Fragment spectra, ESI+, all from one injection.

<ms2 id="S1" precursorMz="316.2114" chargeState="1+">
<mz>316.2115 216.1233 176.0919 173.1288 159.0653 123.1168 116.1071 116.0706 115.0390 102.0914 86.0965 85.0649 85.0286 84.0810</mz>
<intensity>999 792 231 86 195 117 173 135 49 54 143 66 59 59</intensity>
<annotation>"precursor" "C10H18NO4+ loss of C6H12O" "C7H14NO4+ loss of C9H16O" "" "C7H11O4+ loss of C9H19NO" "C9H15+ loss of C7H15NO5" "C6H14NO+" "C5H10NO2+" "C5H7O3+" "C5H12NO+" "C5H12N+" "C5H9O+" "C4H5O2+" "C5H10N+"</annotation>
</ms2>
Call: Tentatively COC(=O)CCC(=O)OCCN1C(C)(C)CC(O)CC1(C)C (C16H29NO5, [M+H]+). Estimated probability 0.66. Elutes at 81 s.
Structure candidates for C16H29NO5 [M+H]+, most likely first: 0.66 COC(=O)CCC(=O)OCCN1C(C)(C)CC(O)CC1(C)C | 0.07 C=C(CC(=O)OC)OOCCN1C(C)(C)CC(O)CC1(C)C | 0.03 COC(=O)CCC(=O)OCCN1C(C)(C)CCC(O)C1(C)C | 0.24 none of these

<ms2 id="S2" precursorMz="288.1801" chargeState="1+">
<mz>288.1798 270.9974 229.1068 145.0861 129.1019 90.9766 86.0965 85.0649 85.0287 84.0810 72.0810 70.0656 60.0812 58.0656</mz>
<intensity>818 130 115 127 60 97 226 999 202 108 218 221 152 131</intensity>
<annotation>"precursor" "" "C11H17O5+ loss of C3H9N" "C7H13O3+ loss of C7H13NO2" "" "" "C5H12N+" "C5H9O+" "C4H5O2+" "C5H10N+" "C4H10N+" "C4H8N+" "C3H10N+" "C3H8N+"</annotation>
</ms2>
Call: Tentative composition C14H26NO5+. This scan alone may not settle the call. Estimated probability 0.76. Elutes at 82 s.

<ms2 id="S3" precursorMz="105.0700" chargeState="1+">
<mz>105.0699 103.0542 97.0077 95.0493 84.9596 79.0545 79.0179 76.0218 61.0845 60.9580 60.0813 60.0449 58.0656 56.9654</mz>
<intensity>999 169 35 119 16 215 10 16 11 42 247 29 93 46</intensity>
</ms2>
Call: Ion formula C8H9+; adduct and structure open. This scan alone may not settle the call. Elutes at 83 s.

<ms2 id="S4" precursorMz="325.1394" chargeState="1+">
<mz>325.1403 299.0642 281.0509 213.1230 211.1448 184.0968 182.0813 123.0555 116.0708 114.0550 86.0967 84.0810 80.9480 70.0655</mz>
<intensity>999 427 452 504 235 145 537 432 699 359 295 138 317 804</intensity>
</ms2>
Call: By mass alone: 123.0555 C6H7N2O+, 116.0708 C5H10NO2+, 114.0550 C5H8NO2+, 86.0967 C5H12N+, 84.0810 C5H10N+, 70.0655 C4H8N+. Possible markers: 86.0967 (leucine or isoleucine immonium), 84.0810 (lysine or pipecolate immonium), 70.0655 (proline immonium). Elutes at 85 s.

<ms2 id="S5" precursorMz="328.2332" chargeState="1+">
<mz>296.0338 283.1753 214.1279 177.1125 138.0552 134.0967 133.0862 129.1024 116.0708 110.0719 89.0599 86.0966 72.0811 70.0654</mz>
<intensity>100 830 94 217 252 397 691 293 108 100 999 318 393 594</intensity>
<annotation>"" "C12H27O7+ loss of C2H7N" "" "C8H17O4+ loss of C6H17NO3" "" "" "C6H13O3+ loss of C8H21NO4" "" "" "" "C4H9O2+" "" "" ""</annotation>
</ms2>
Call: Tentative composition C14H34NO7+. Likely class: Organooxygen compounds. This scan alone may not settle the call. Estimated probability 0.86. Elutes at 85 s.

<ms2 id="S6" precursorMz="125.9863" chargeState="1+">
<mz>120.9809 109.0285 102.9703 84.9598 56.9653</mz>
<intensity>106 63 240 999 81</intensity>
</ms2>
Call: Probably not a sample metabolite as such: calcium adduct ion, CaC3H4NO2+. Estimated probability 0.65. Elutes at 86 s.

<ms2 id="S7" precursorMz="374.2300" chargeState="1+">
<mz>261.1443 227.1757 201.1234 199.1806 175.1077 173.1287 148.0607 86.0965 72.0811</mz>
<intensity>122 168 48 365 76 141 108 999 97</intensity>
<annotation>"C11H21N2O5+ loss of C6H11NO" "C12H23N2O2+ loss of C5H9NO4" "C9H17N2O3+ loss of C8H15NO3" "C11H23N2O+ loss of C6H9NO5" "C7H15N2O3+ loss of C10H17NO3" "C8H17N2O2+" "C5H10NO4+" "C5H12N+" "C4H10N+"</annotation>
</ms2>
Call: [M+H]+ of C17H31N3O6; a weak lead is Ile-Ile-Glu, CCC(C)C(N)C(=O)NC(C(=O)NC(CCC(=O)O)C(=O)O)C(C)CC or something close to it. Estimated probability 0.51. Elutes at 86 s.
Structure candidates for C17H31N3O6 [M+H]+, most likely first: 0.16 Ile-Ile-Glu, CCC(C)C(N)C(=O)NC(C(=O)NC(CCC(=O)O)C(=O)O)C(C)CC | 0.10 Leu-Leu-Glu, CC(C)CC(N)C(=O)NC(CC(C)C)C(=O)NC(CCC(=O)O)C(=O)O | 0.07 Ile-Leu-Glu, CCC(C)C(N)C(=O)NC(CC(C)C)C(=O)NC(CCC(=O)O)C(=O)O | 0.05 Leu-Ile-Glu, CCC(C)C(NC(=O)C(N)CC(C)C)C(=O)NC(CCC(=O)O)C(=O)O | 0.62 none of these

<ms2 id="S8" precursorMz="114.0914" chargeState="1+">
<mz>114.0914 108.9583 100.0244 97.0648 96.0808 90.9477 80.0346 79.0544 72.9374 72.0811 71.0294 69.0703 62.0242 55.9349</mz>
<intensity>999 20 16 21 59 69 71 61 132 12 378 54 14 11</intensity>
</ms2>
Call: Tentative composition C6H12NO+. Elutes at 87 s.

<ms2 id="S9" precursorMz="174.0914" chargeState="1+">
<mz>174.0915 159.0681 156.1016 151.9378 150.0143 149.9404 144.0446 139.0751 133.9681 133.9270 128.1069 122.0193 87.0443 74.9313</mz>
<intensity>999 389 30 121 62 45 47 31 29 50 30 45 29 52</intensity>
<annotation>"precursor" "C10H9NO+•" "" "" "" "" "C9H6NO+ loss of C2H6" "" "" "" "" "" "" ""</annotation>
</ms2>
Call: Ion C11H12NO+, likely [M+H]+ of C11H11NO; structure open. Estimated probability 0.89. Elutes at 87 s.
Structure candidates, most likely first: 0.19 4-Amino-2-methyl-1-naphthol, Cc1cc(N)c2ccccc2c1O as [M+H]+ | 0.10 8-Methoxy-2-methylquinoline, COc1cccc2ccc(C)nc12 as [M+H]+ | 0.06 Echinorine, COc1cc[n+](C)c2ccccc12 as [M]+ | 0.65 none of these

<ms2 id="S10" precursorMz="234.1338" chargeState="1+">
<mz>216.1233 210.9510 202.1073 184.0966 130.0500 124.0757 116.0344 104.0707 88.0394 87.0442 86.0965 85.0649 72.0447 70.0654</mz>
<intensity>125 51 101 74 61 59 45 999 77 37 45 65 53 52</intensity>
<annotation>"C10H18NO4+ loss of H2O" "" "C9H16NO4+ loss of CH4O" "C9H14NO3+ loss of CH6O2" "C5H8NO3+ loss of C5H12O2" "C7H10NO+ loss of C3H10O4" "C4H6NO3+ loss of C6H14O2" "C4H10NO2+ loss of C6H10O3" "C3H6NO2+ loss of C7H14O3" "" "C5H12N+ loss of C5H8O5" "C5H9O+ loss of C5H11NO4" "C3H6NO+ loss of C7H14O4" "C4H8N+ loss of C6H12O5"</annotation>
</ms2>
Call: Tentatively Methyl pantothenate, COC(=O)CCNC(=O)C(O)C(C)(C)CO (C10H19NO5, [M+H]+). Likely class: Carboxylic acids and derivatives. Estimated probability 0.64. Elutes at 88 s.
Structure candidates for C10H19NO5 [M+H]+, most likely first: 0.64 Methyl pantothenate, COC(=O)CCNC(=O)C(O)C(C)(C)CO | 0.36 none of these

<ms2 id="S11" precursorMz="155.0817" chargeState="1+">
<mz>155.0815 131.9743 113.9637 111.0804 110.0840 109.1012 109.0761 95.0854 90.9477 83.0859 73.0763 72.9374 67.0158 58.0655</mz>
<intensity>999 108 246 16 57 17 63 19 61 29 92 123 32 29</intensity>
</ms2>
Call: Likely inorganic or metal-containing ion. Estimated probability 0.80. Elutes at 88 s.

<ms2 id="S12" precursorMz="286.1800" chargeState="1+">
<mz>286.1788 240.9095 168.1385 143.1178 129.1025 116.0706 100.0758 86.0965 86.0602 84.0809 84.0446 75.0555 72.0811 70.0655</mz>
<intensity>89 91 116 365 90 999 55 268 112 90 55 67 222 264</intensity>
<annotation>"precursor" "" "C10H18NO+ loss of C8H6O" "" "" "C5H10NO2+ loss of C13H14" "C5H10NO+ loss of C13H14O" "C5H12N+" "C4H8NO+" "C5H10N+" "C4H6NO+" "" "C4H10N+" "C4H8N+"</annotation>
</ms2>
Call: Tentative composition C18H24NO2+. The call may need more than this one scan. Estimated probability 0.62. Elutes at 88 s.

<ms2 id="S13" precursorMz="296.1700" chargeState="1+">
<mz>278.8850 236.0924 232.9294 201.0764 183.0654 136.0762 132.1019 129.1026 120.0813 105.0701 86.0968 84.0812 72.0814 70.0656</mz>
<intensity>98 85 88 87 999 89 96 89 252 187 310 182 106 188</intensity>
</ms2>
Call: By mass alone: 136.0762 C8H10NO+, 129.1026 C6H13N2O+, 120.0813 C8H10N+, 105.0701 C8H9+, 86.0968 C5H12N+, 84.0812 C5H10N+, 72.0814 C4H10N+, 70.0656 C4H8N+. Possible markers: 120.0813 (phenylalanine immonium), 86.0968 (leucine or isoleucine immonium), 84.0812 (lysine or pipecolate immonium). Elutes at 89 s.

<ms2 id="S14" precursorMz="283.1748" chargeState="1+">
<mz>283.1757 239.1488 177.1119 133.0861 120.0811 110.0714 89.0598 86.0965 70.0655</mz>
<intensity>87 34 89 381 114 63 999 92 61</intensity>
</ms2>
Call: Formula candidates: C12H27O7+ (54% of fragment height); C13H23N4O3+ (87% of fragment height). Top candidate: [M+H]+ of C12H26O7. If C12H27O7+: fragment formulas: 177.1119 C8H17O4+, 133.0861 C6H13O3+, 89.0598 C4H9O2+. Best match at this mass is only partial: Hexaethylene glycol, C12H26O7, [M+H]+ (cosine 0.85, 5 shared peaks). Elutes at 89 s.

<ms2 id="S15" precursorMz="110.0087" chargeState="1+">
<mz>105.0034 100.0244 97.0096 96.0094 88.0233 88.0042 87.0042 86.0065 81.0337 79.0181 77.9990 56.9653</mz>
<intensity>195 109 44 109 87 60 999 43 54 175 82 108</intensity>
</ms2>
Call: Probably not a sample metabolite as such: magnesium adduct ion, MgC3H4NO2+. Estimated probability 0.94. Elutes at 90 s.

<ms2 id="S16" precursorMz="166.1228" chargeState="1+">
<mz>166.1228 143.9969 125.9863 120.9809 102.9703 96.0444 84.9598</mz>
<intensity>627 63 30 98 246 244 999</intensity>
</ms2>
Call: Tentative composition C10H16NO+. This scan alone may not settle the call. Much of the strong signal is not assigned to this ion. Elutes at 91 s.

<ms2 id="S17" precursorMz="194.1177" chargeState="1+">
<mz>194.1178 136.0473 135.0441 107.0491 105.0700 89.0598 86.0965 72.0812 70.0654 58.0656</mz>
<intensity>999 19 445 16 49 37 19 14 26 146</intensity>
<annotation>"precursor" "" "C8H7O2+ loss of C3H9N" "" "C8H9+ loss of C3H7NO2" "" "C5H12N+ loss of C6H4O2" "" "C4H8N+ loss of C7H8O2" "C3H8N+ loss of C8H8O2"</annotation>
</ms2>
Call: Ion C11H16NO2+, likely [M]+ of C11H16NO2; structure open. Estimated probability 0.86. Elutes at 91 s.
Structure candidates for C11H16NO2 [M]+, most likely first: 0.57 (4-carboxyphenyl)methyl-trimethylazanium, C[N+](C)(C)Cc1ccc(C(=O)O)cc1 | 0.06 (3-carboxyphenyl)methyl-trimethylazanium, C[N+](C)(C)Cc1cccc(C(=O)O)c1 | 0.37 none of these

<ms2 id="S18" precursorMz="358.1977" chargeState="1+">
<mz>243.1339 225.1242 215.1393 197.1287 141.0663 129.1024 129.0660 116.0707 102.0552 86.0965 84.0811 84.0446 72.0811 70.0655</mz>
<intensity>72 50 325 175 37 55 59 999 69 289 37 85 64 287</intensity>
<annotation>"C11H19N2O4+ loss of C5H9NO2" "C11H17N2O3+ loss of C5H11NO3" "C10H19N2O3+ loss of C6H9NO3" "C10H17N2O2+ loss of C6H11NO4" "" "C6H13N2O+" "C5H9N2O2+" "C5H10NO2+" "C4H8NO2+" "C5H12N+" "" "C4H6NO+" "C4H10N+" "C4H8N+"</annotation>
</ms2>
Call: [M+H]+ of C16H27N3O6; a weak lead is Ile-Glu-Pro, CCC(C)C(N)C(=O)NC(CCC(=O)O)C(=O)N1CCCC1C(=O)O or something close to it. Likely class: Carboxylic acids and derivatives. Estimated probability 0.51. Elutes at 92 s.
Structure candidates for C16H27N3O6 [M+H]+, most likely first: 0.09 Glu-Leu-Pro, CC(C)CC(NC(=O)C(N)CCC(=O)O)C(=O)N1CCCC1C(=O)O | 0.05 Ile-Glu-Pro, CCC(C)C(N)C(=O)NC(CCC(=O)O)C(=O)N1CCCC1C(=O)O | 0.04 Leu-Glu-Pro, CC(C)CC(N)C(=O)NC(CCC(=O)O)C(=O)N1CCCC1C(=O)O | 0.03 Glu-Ile-Pro, CCC(C)C(NC(=O)C(N)CCC(=O)O)C(=O)N1CCCC1C(=O)O | 0.79 none of these

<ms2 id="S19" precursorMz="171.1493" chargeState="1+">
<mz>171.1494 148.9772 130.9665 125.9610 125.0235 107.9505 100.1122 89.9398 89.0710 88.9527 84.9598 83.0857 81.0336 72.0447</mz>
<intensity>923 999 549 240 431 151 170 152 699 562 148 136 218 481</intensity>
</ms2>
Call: Tentative composition C9H19N2O+. Much of the strong signal is not assigned to this ion. Elutes at 94 s.

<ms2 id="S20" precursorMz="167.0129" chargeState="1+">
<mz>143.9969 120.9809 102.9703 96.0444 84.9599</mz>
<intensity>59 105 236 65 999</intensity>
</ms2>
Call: Likely inorganic or metal-containing ion. Estimated probability 0.80. Elutes at 94 s.

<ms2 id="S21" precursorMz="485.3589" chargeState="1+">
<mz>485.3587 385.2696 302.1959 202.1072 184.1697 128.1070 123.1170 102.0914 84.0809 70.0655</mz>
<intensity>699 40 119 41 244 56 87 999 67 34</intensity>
<annotation>"precursor" "C20H37N2O5+ loss of C6H12O" "C15H28NO5+ from *OC(=O)CCC(=O)OC1CC(C)(C)N(CCO)C(C)(C)C1" "C9H16NO4+" "C11H22NO+ from *C1CC(C)(C)N(CCO)C(C)(C)C1" "C7H14NO+" "C9H15+" "C5H12NO+" "C5H10N+ tetrahydropyridinium (piperidine type)" ""</annotation>
</ms2>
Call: Likely CC1(C)CC(OC(=O)CCC(=O)OC2CC(C)(C)N(CCO)C(C)(C)C2)CC(C)(C)N1CCO (C26H48N2O6, [M+H]+). Likely class: Piperidines. Estimated probability 0.72. Elutes at 95 s.
Structure candidates for C26H48N2O6 [M+H]+, most likely first: 0.72 CC1(C)CC(OC(=O)CCC(=O)OC2CC(C)(C)N(CCO)C(C)(C)C2)CC(C)(C)N1CCO | 0.04 CCON1C(C)(C)CC(OC(=O)CCC(=O)OC2CC(C)(C)N(OCC)C(C)(C)C2)CC1(C)C | 0.24 none of these

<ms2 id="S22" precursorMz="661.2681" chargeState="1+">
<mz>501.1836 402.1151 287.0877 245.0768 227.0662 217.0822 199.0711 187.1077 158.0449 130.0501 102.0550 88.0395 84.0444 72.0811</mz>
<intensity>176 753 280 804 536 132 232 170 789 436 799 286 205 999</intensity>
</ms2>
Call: By mass alone: 130.0501 C5H8NO3+, 102.0550 C4H8NO2+, 88.0395 C3H6NO2+, 84.0444 C4H6NO+, 72.0811 C4H10N+. Possible markers: 84.0444 (glutamate or glutamine fragment). Elutes at 95 s.

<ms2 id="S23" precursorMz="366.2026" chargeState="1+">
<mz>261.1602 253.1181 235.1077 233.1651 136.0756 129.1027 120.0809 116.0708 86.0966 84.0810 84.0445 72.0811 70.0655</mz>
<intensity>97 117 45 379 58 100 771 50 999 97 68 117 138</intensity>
<annotation>"C15H21N2O2+ loss of C3H7NO3" "C12H17N2O4+ loss of C6H11NO" "C12H15N2O3+ loss of C6H13NO2" "C14H21N2O+ loss of C4H7NO4" "C8H10NO+" "C6H13N2O+" "C8H10N+" "C5H10NO2+" "C5H12N+" "C5H10N+" "C4H6NO+" "C4H10N+" "C4H8N+"</annotation>
</ms2>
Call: [M+H]+ of C18H27N3O5; a weak lead is Phe-Leu-Ser, CC(C)CC(NC(=O)C(N)Cc1ccccc1)C(=O)NC(CO)C(=O)O or something close to it. Likely class: Polypeptides. Estimated probability 0.52. Elutes at 96 s.
Structure candidates for C18H27N3O5 [M+H]+, most likely first: 0.17 Phe-Ile-Ser, CCC(C)C(NC(=O)C(N)Cc1ccccc1)C(=O)NC(CO)C(=O)O | 0.17 Phe-Leu-Ser, CC(C)CC(NC(=O)C(N)Cc1ccccc1)C(=O)NC(CO)C(=O)O | 0.03 Leu-Phe-Ser, CC(C)CC(N)C(=O)NC(Cc1ccccc1)C(=O)NC(CO)C(=O)O | 0.63 none of these

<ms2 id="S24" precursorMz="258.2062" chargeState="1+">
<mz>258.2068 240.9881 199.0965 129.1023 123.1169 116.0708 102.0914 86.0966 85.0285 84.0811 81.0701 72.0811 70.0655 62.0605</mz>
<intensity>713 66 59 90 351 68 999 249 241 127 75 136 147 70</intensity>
<annotation>"precursor" "" "" "" "C9H15+ loss of C5H13NO3" "C5H10NO2+ loss of C9H18O" "C5H12NO+ loss of C9H16O2" "C5H12N+ loss of C9H16O3" "C4H5O2+ loss of C10H23NO" "C5H10N+ loss of C9H18O3" "C6H9+ loss of C8H19NO3" "C4H10N+ loss of C10H18O3" "C4H8N+ loss of C10H20O3" "C2H8NO+ loss of C12H20O2"</annotation>
</ms2>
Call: Ion C14H28NO3+, likely [M+H]+ of C14H27NO3; structure open. Estimated probability 0.73. Elutes at 97 s.

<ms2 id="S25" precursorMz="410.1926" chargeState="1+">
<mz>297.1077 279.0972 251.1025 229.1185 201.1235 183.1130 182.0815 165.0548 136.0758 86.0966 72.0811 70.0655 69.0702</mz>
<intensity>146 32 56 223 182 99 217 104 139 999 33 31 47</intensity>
<annotation>"C13H17N2O6+ loss of C6H11NO" "" "C12H15N2O4+ loss of C7H13NO3" "C10H17N2O4+ loss of C9H11NO3" "C9H17N2O3+" "C9H15N2O2+" "C9H12NO3+" "C9H9O3+" "C8H10NO+" "C5H12N+" "" "" "C5H9+"</annotation>
</ms2>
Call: [M+H]+ of C19H27N3O7; a weak lead is Ile-Asp-Tyr, CCC(C)C(N)C(=O)NC(CC(=O)O)C(=O)NC(Cc1ccc(O)cc1)C(=O)O or something close to it. Likely class: Polypeptides. Estimated probability 0.52. Elutes at 97 s.
Structure candidates for C19H27N3O7 [M+H]+, most likely first: 0.37 Ile-Asp-Tyr, CCC(C)C(N)C(=O)NC(CC(=O)O)C(=O)NC(Cc1ccc(O)cc1)C(=O)O | 0.08 Leu-Asp-Tyr, CC(C)CC(N)C(=O)NC(CC(=O)O)C(=O)NC(Cc1ccc(O)cc1)C(=O)O | 0.55 none of these

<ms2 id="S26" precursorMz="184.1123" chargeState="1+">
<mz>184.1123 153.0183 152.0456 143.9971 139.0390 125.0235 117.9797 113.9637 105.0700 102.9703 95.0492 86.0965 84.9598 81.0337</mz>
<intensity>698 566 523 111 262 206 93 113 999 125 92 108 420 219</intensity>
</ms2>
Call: Tentative composition C13H14N+. This scan alone may not settle the call. Much of the strong signal is not assigned to this ion. Elutes at 98 s.

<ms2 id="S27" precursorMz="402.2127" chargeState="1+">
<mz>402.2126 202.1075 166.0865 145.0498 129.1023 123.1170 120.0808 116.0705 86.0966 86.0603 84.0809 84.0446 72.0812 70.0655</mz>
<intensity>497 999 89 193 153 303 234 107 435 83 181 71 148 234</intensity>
<annotation>"precursor" "C9H16NO4+" "C9H12NO2+" "C6H9O4+" "" "C9H15+" "C8H10N+" "C5H10NO2+" "C5H12N+" "C4H8NO+" "C5H10N+" "C4H6NO+" "C4H10N+" "C4H8N+"</annotation>
</ms2>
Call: Tentative composition C19H32NO8+. This scan alone may not settle the call. Estimated probability 0.79. Elutes at 98 s.

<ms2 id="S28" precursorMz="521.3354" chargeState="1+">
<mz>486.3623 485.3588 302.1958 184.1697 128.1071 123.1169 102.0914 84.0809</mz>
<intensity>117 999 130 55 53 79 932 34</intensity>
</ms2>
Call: Neutral losses: HCl to 485.3588. By mass alone: 128.1071 C7H14NO+, 123.1169 C9H15+, 102.0914 C5H12NO+. Elutes at 99 s.

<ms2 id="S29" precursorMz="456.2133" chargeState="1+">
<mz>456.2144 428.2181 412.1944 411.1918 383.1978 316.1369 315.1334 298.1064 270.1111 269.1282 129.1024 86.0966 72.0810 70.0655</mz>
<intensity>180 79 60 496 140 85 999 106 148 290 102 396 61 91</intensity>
<annotation>"precursor" "C23H30N3O5+ loss of CO" "" "C23H27N2O5+ loss of CH3NO" "C22H27N2O4+ loss of C2H3NO2" "" "C17H19N2O4+ loss of C7H11NO2" "C17H16NO4+ loss of C7H14N2O2" "C13H18O6+•" "C16H17N2O2+ loss of C8H13NO4" "C6H13N2O+" "C5H12N+" "C4H10N+" "C4H8N+"</annotation>
</ms2>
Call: [M+H]+ of C24H29N3O6; a weak lead is Renieramide, CC(C)CC1NC(=O)C(N)Cc2ccc(O)c(c2)Oc2ccc(cc2)CC(C(=O)O)NC1=O or something close to it. Likely class: Carboxylic acids and derivatives. Estimated probability 0.50. Elutes at 99 s.
Structure candidates for C24H29N3O6 [M+H]+, most likely first: 0.50 Renieramide, CC(C)CC1NC(=O)C(N)Cc2ccc(O)c(c2)Oc2ccc(cc2)CC(C(=O)O)NC1=O | 0.50 none of these

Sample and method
Source given for the study: environmental samples
MS platform: Q Exactive
Preparation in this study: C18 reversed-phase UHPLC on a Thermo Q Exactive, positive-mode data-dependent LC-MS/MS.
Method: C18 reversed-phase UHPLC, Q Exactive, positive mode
Dataset: EMP 500 Metabolomics
Keywords: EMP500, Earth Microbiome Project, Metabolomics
